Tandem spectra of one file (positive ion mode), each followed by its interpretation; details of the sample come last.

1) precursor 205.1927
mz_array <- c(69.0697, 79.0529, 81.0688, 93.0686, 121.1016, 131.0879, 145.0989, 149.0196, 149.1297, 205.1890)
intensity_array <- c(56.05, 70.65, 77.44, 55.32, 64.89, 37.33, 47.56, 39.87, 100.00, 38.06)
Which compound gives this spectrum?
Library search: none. No formula scored well. Mass differences fit C4H8 to 149.1297. Fragments with one fitting formula: 69.0697 C5H9+.

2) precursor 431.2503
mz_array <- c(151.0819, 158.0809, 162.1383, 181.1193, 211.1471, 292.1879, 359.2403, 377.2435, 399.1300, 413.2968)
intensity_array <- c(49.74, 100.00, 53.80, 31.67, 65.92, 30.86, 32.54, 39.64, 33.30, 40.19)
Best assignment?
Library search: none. No formula scored well.

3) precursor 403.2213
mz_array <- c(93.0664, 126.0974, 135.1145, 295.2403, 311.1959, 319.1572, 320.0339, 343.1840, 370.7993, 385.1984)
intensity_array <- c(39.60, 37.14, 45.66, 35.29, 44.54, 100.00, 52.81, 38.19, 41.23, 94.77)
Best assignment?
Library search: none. No formula scored well.

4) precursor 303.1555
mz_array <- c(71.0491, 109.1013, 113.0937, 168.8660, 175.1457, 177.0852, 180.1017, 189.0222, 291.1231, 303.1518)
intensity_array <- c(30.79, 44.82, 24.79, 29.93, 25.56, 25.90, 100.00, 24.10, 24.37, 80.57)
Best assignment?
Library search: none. No formula scored well. Fragments with one fitting formula: 109.1013 C8H13+.

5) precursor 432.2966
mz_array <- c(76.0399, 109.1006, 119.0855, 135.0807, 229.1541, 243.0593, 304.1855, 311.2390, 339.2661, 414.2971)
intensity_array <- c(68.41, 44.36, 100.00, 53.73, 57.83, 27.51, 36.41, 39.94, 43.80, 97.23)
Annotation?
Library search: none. No formula scored well. Fragments with one fitting formula: 119.0855 C9H11+, 109.1006 C8H13+, 76.0399 C2H6NO2+.

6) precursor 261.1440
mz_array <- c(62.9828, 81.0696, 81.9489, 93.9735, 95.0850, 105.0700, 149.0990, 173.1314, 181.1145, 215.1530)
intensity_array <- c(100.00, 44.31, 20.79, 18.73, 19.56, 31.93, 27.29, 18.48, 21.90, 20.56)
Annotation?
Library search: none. No formula scored well. Fragments with one fitting formula: 105.0700 C8H9+, 95.0850 C7H11+, 81.0696 C6H9+.

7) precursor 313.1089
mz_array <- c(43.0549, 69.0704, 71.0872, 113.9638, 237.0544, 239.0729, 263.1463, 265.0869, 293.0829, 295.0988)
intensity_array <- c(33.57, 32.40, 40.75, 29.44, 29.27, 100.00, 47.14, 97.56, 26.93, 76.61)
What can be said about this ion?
Best ion formula, uncertain: C18H17O5+. The call may need more than this one scan. Some main peaks are unassigned, so the spectrum may be mixed.

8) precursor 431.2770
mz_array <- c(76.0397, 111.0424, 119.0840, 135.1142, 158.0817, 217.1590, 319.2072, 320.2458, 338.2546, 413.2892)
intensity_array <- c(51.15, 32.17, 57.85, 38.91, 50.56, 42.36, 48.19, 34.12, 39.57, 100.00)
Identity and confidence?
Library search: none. No formula scored well. Fragments with one fitting formula: 158.0817 C7H12NO3+, 76.0397 C2H6NO2+.

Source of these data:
Sample origin: Homo sapiens
Mass spectrometer: 6545 Q-TOF LC/MS
Data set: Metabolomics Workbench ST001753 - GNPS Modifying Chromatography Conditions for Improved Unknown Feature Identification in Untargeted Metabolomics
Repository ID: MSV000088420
